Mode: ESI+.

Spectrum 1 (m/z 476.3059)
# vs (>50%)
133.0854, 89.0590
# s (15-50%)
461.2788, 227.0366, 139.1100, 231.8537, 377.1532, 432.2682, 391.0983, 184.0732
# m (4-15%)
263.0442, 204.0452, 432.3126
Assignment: [M+NH4]+ of C20H42O11, probably decaethylene glycol, OCCOCCOCCOCCOCCOCCOCCOCCOCCOCCO. Elutes at 337 s.

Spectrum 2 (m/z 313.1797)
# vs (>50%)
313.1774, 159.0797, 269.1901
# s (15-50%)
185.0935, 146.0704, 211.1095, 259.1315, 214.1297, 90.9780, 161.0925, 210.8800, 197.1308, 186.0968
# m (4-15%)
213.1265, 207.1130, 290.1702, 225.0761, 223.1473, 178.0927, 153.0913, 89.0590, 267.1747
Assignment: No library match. No formula scored well. Mass differences fit CO2 to 269.1901, CH2O2 to 267.1747. By mass alone: 153.0913 C9H13O2+. Elutes at 337 s.

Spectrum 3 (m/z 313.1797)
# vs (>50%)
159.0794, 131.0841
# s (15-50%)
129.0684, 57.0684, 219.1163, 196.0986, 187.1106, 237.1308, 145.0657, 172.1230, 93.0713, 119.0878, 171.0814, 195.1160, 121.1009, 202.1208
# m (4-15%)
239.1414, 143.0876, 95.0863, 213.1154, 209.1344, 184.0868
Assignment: The ion is C20H25O3+. This scan alone may not settle the call. Elutes at 337 s.

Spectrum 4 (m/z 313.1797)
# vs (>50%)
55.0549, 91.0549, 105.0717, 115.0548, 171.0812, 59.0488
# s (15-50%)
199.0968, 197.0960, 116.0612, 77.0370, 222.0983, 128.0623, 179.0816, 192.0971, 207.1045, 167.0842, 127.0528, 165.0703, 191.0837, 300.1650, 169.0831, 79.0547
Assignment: The ion is C20H25O3+. Elutes at 338 s.

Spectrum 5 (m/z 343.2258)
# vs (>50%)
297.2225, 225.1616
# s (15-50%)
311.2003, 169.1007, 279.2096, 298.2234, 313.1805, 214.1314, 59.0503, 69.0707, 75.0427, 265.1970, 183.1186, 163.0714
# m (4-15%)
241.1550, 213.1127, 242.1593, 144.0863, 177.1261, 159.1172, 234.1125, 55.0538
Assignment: The ion is C22H31O3+. This scan alone may not settle the call. Elutes at 338 s.

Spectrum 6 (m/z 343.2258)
# vs (>50%)
169.1013 [C13H13+], 180.0926 [C14H12+•], 195.1160 [C15H15+], 117.0687, 55.0542 [C4H7+], 56.0581, 153.0683
# s (15-50%)
81.0705 [C6H9+], 237.1254, 154.0773 [C12H10+•], 140.0618 [C11H8+•], 179.0863 [C14H11+], 156.0917, 170.1060, 57.0691 [C4H9+], 91.0534 [C7H7+], 77.0395 [C6H5+], 144.0945, 194.1026, 141.0691 [C11H9+], 119.0853 [C9H11+], 208.1210
Assignment: Tentative composition C22H31O3+. This scan alone may not settle the call. Elutes at 338 s.

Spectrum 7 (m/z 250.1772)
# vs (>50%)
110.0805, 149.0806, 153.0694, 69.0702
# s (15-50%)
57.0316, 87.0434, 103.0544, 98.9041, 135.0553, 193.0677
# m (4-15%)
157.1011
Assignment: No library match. No formula scored well. By mass alone: 69.0702 C5H9+. Elutes at 338 s.

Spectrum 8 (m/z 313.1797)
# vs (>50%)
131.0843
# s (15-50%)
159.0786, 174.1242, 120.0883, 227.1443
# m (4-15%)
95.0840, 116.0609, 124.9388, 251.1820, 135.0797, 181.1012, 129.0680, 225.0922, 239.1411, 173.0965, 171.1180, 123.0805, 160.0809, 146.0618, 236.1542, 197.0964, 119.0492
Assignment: C20H25O3+; most likely C20H24O3 as [M+H]+. No structure assigned. Elutes at 339 s.

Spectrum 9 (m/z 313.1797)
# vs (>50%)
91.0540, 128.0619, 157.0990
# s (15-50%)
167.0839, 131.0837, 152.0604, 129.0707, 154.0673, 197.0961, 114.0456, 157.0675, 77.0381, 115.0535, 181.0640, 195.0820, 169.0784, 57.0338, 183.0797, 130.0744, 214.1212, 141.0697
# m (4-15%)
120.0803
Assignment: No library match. No formula scored well. By mass alone: 141.0697 C11H9+, 91.0540 C7H7+, 57.0338 C3H5O+. Elutes at 339 s.

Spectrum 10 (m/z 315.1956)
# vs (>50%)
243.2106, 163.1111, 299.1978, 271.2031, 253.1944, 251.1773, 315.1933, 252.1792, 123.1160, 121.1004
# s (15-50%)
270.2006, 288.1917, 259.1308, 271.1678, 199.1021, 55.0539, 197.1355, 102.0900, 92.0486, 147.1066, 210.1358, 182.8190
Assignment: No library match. No formula scored well. By mass alone: 55.0539 C4H7+. Elutes at 339 s.

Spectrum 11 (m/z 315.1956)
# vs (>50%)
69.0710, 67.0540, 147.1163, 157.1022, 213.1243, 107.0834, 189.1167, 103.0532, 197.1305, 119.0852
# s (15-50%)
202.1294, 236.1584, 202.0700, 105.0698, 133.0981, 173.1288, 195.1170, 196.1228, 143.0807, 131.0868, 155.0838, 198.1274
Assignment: The ion is C20H27O3+. Elutes at 339 s.

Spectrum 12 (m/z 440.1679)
# vs (>50%)
440.1689 [precursor], 147.0425 [C7H5N3O+•]
# s (15-50%)
321.1104 [C16H13N6O2+], 312.1253 [C19H14N5+], 255.1361 [C13H15N6+], 339.1154, 192.0231, 234.0856 [C9H10N6O2+•], 354.1301 [C16H16N7O3+], 339.1541, 185.0604 [C12H9O2+], 367.7992
# m (4-15%)
174.0541, 73.0659, 373.2005, 355.1311, 379.1470, 159.0780, 230.0761 [C6H10N6O4+•], 277.8046, 405.1533, 400.1954
Assignment: Tentative composition C20H22N7O5+. This scan alone may not settle the call. Elutes at 340 s.
Ranked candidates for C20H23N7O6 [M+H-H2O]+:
- 23% 5,10-Methylenetetrahydrofolate, Nc1nc2c(c(=O)[nH]1)N1CN(c3ccc(C(=O)NC(CCC(=O)O)C(=O)O)cc3)CC1CN2
- 77% something else

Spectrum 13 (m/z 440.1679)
# vs (>50%)
91.0544 [C7H7+], 96.0793, 187.8086, 284.0436 [C14H8N2O5+•], 273.1385
# s (15-50%)
120.8826, 116.0591, 121.1038, 188.0840 [C12H12O2+•], 115.0538 [C9H7+], 203.8075, 122.0585 [C5H6N4+•]
# m (4-15%)
135.8730
Assignment: Tentative composition C20H22N7O5+. This scan alone may not settle the call. Elutes at 340 s.
Ranked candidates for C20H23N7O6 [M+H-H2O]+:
- 23% 5,10-Methylenetetrahydrofolate, Nc1nc2c(c(=O)[nH]1)N1CN(c3ccc(C(=O)NC(CCC(=O)O)C(=O)O)cc3)CC1CN2
- 77% something else

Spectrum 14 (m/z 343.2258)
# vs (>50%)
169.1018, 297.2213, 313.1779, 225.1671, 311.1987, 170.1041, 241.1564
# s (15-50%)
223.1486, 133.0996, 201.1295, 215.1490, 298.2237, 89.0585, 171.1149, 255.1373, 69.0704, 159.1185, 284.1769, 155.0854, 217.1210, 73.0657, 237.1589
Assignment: The ion is C22H31O3+. This scan alone may not settle the call. Elutes at 340 s.

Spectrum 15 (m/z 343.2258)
# vs (>50%)
169.1013 [C13H13+], 145.1009 [C11H13+], 183.1149
# s (15-50%)
159.0810 [C11H11O+], 131.0847 [C10H11+], 178.1295, 73.0642 [C4H9O+], 55.0549 [C4H7+], 126.0996, 91.0543 [C7H7+], 69.0700 [C5H9+], 221.1319, 211.1503, 184.0879 [C13H12O+•], 206.1090, 130.0722, 147.0510, 193.1053, 166.0780 [C13H10+•], 144.0860, 162.1348, 264.1855
Assignment: The ion is C22H31O3+. This scan alone may not settle the call. Elutes at 340 s.

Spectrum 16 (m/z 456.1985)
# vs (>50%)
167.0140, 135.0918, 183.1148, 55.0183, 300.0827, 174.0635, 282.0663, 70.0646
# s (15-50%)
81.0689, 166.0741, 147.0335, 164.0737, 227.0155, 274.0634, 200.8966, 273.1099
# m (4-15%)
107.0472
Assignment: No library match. No formula scored well. By mass alone: 135.0918 C8H11N2+, 55.0183 C3H3O+. Elutes at 341 s.

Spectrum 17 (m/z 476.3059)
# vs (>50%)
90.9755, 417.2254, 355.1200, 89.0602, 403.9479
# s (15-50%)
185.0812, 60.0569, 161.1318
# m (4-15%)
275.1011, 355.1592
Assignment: Tentative composition C20H46NO11+. This scan alone may not settle the call. Some main peaks are unassigned, so the spectrum may be mixed. Elutes at 341 s.

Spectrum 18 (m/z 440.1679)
# vs (>50%)
440.1689 [precursor]
# m (4-15%)
290.1001 [C11H12N7O3+], 311.1259 [C15H15N6O2+], 177.0397, 338.1383 [C18H18N4O3+•], 323.1264 [C18H17N3O3+•], 312.1322 [C15H16N6O2+•], 352.1245, 355.1373
# w (<4%)
147.0383, 107.0467, 190.0469, 282.1526, 161.0209, 382.1582, 161.0560 [C5H9N2O4+], 393.1474, 239.1039 [C12H11N6+], 204.0638 [C7H6N7O+], 149.0423, 226.0951 [C10H14N2O4+•], 230.0618
Assignment: Tentative composition C20H22N7O5+. This scan alone may not settle the call. Elutes at 341 s.
Ranked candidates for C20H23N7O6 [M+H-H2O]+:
- 23% 5,10-Methylenetetrahydrofolate, Nc1nc2c(c(=O)[nH]1)N1CN(c3ccc(C(=O)NC(CCC(=O)O)C(=O)O)cc3)CC1CN2
- 77% something else

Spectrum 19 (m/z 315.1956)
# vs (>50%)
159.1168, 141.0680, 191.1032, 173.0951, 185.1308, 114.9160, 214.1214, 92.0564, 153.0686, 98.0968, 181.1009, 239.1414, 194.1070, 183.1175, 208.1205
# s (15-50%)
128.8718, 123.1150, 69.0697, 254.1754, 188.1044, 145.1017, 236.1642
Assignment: Tentative composition C20H27O3+. Some main peaks are unassigned, so the spectrum may be mixed. Elutes at 342 s.

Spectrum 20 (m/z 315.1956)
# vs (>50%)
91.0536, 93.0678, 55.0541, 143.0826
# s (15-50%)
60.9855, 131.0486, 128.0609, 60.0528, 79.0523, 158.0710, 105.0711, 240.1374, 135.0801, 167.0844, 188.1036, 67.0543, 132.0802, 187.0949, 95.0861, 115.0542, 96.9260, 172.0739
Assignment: The ion is C20H27O3+. Some main peaks are unassigned, so the spectrum may be mixed. Elutes at 342 s.

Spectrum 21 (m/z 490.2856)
# vs (>50%)
89.0596 [C4H9O2+], 87.0440 [C4H7O2+]
# s (15-50%)
103.0380 [C4H7O3+], 154.0855 [C8H12NO2+], 215.1056, 81.0698 [C6H9+], 104.0419, 298.0926, 309.1395
# m (4-15%)
267.0888, 71.0719, 389.1190
Assignment: Tentative composition C20H44NO12+. Elutes at 343 s.

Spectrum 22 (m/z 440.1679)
# vs (>50%)
440.1680 [precursor]
# m (4-15%)
311.1250 [C15H15N6O2+], 290.0976, 354.1338, 145.0251, 338.1372
# w (<4%)
190.0457 [C5H8N3O5+], 181.0345, 305.0778 [C15H9N6O2+], 186.0482, 243.9492, 135.0274, 202.0507 [C11H8NO3+], 175.0728 [C7H7N6+], 299.1270, 218.0784 [C8H8N7O+], 341.1710, 394.1301, 295.1323, 310.1434, 230.0530 [C6H8N5O5+], 232.0957 [C11H12N4O2+•]
Assignment: Tentative composition C20H22N7O5+. This scan alone may not settle the call. Elutes at 343 s.
Ranked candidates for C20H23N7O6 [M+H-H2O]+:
- 23% 5,10-Methylenetetrahydrofolate, Nc1nc2c(c(=O)[nH]1)N1CN(c3ccc(C(=O)NC(CCC(=O)O)C(=O)O)cc3)CC1CN2
- 77% something else

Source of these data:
Organism or sample type: Tolypocladium inflatum
Acquired on: 6545 Q-TOF LC/MS
Preparation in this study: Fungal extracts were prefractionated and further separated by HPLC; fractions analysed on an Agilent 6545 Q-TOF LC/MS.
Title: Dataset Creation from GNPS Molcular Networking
Keywords: fungi, peptaibols, peptaibiotics, tolypocladamide
